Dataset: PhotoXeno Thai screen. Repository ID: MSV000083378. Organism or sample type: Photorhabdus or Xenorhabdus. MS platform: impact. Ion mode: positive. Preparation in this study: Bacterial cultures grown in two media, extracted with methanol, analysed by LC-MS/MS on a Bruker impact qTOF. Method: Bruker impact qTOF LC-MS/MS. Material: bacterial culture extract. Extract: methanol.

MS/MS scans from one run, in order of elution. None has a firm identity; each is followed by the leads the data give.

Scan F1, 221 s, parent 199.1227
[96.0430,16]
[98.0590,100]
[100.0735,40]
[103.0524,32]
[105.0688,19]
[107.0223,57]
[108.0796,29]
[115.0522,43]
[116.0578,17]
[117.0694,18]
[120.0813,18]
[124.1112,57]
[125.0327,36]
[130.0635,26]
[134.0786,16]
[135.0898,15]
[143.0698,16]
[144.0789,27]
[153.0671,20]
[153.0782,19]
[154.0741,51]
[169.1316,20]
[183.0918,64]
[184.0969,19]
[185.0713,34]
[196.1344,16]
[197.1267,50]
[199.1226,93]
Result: Unknown.

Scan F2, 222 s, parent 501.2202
[102.0534,75] [C4H8NO2+]
[110.0695,8] [C5H8N3+]
[116.0695,88] [C5H10NO2+]
[120.0795,79]
[127.0860,41] [C6H11N2O+]
[129.1012,11]
[130.0488,21] [C5H8NO3+]
[148.0594,41] [C5H10NO4+]
[155.0807,64] [C7H11N2O2+]
[156.0808,8] [C11H10N+]
[197.1282,55] [C10H17N2O2+]
[213.0863,13] [C9H13N2O4+]
[213.1224,8] [C10H17N2O3+]
[225.1231,15]
[229.1550,6]
[230.1133,25]
[231.0975,100]
[232.1015,12]
[240.1711,8]
[241.0817,27]
[244.1661,10]
[259.0919,38]
[259.1129,13]
[263.1385,93]
[264.1421,10]
[268.1643,9] [C13H22N3O3+]
[354.1650,12] [C16H24N3O6+]
[355.1968,8]
Result: Likely formula C21H32N4O10 ([M+H]+, ion C21H33N4O10+). Class: Polypeptides. This scan alone may not settle the call. Estimated probability 0.81.
Ranked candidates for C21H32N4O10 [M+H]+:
- CC(C)CC(NC(=O)C1CCC(=O)N1)C(=O)NC(CCC(=O)O)C(=O)NC(CCC(=O)O)C(=O)O (in silico): 0.07
- CCC(C)C(NC(=O)C1CCC(=O)N1)C(=O)NC(CCC(=O)O)C(=O)NC(CCC(=O)O)C(=O)O (in silico): 0.06
- none of these: 0.87

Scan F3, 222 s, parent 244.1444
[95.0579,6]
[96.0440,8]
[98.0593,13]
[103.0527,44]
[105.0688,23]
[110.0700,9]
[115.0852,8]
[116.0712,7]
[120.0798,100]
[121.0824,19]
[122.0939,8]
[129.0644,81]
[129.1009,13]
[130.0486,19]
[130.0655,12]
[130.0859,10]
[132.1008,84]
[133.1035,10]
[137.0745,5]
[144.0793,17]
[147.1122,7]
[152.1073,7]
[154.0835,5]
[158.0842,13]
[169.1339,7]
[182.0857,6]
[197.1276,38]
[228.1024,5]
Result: Low-mass fragments fit 152.1073 C9H14NO+, 115.0852 C5H11N2O+.

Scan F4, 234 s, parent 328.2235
[98.0591,5] [C5H8NO+]
[101.0698,3]
[110.0699,5] [C5H8N3+]
[116.0694,4]
[120.0795,3]
[126.0544,3]
[129.1002,4]
[136.0737,3]
[152.0697,4]
[164.0929,6]
[169.1331,10] [C9H17N2O+]
[180.1134,7]
[181.0969,11] [C9H13N2O2+]
[183.1483,10] [C10H19N2O+]
[197.1295,3]
[199.1075,3]
[207.1005,4]
[208.1082,16]
[209.0923,5]
[215.1386,21] [C10H19N2O3+]
[217.1188,3]
[226.1183,4]
[229.1541,100] [C11H21N2O3+ (loss of C5H9NO)]
[230.1576,13]
[265.1553,4] [C14H21N2O3+ (loss of C2H9NO)]
[276.1705,8] [C15H22N3O2+ (loss of CH8O2)]
[321.1913,4]
[322.1751,5]
Result: Tentatively CCC(C)C(NC(=O)C1CCCN1C(=O)C(N)C(C)C)C(=O)O or a related isomer (C16H29N3O4, [M+H]+). Estimated probability 0.51.
Ranked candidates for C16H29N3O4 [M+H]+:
- CCC(C)C(NC(=O)C1CCCN1C(=O)C(N)C(C)C)C(=O)O: 0.15
- Diprotin B, CC(C)CC(NC(=O)C1CCCN1C(=O)C(N)C(C)C)C(=O)O: 0.15
- none of these: 0.70

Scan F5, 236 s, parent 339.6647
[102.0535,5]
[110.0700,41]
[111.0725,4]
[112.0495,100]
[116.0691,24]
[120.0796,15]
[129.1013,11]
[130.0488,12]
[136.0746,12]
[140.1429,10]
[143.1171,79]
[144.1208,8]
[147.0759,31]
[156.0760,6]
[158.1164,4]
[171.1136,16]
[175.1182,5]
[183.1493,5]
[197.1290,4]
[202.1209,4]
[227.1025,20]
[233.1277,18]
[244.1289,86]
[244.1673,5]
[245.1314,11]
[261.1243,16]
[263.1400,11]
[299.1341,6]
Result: Low-mass fragments fit 116.0691 C5H10NO2+.

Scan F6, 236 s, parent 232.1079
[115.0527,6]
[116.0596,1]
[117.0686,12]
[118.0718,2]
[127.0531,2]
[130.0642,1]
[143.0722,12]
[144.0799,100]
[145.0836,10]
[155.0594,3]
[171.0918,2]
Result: Candidate ion formulas, none certain: C12H14N3O2+ (100% of fragment height). Top candidate: [M+H]+ of C12H13N3O2. Under C12H14N3O2+: main product ions: 144.0799 C10H10N+, 117.0686 C9H9+, 115.0527 C9H7+.

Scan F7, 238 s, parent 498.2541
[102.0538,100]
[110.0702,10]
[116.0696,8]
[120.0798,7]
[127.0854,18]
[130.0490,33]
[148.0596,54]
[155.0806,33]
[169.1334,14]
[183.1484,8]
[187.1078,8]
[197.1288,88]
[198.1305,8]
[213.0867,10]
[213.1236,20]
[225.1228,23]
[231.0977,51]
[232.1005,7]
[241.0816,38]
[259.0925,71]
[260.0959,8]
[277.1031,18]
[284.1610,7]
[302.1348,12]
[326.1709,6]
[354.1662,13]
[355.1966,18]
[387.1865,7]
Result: Low-mass fragments fit 116.0696 C5H10NO2+, 102.0538 C4H8NO2+.

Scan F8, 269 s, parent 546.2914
[110.0693,20] [C5H8N3+]
[116.0697,26] [C5H10NO2+]
[120.0797,34]
[129.1009,19]
[136.0748,24] [C8H10NO+]
[166.0862,24] [C9H12NO2+]
[169.1339,20] [C9H17N2O+]
[181.0972,23] [C9H13N2O2+]
[183.1491,64] [C10H19N2O+]
[187.1069,31] [C8H15N2O3+]
[199.1423,19] [C10H19N2O2+]
[209.1642,25] [C12H21N2O+]
[211.1437,42] [C11H19N2O2+]
[215.1388,24]
[217.1174,22] [C9H17N2O4+]
[229.1546,23]
[233.1287,58]
[244.1292,19]
[247.1110,78] [C18H15O+]
[248.1146,19]
[261.1227,57]
[277.1187,20]
[279.1349,18]
[300.1917,62]
[314.1729,18] [C19H24NO3+]
[344.1634,100]
[345.1654,46]
[376.1858,34]
Result: Likely formula C27H39N5O7 ([M+H]+, ion C27H40N5O7+). This scan alone may not settle the call. Estimated probability 0.74.
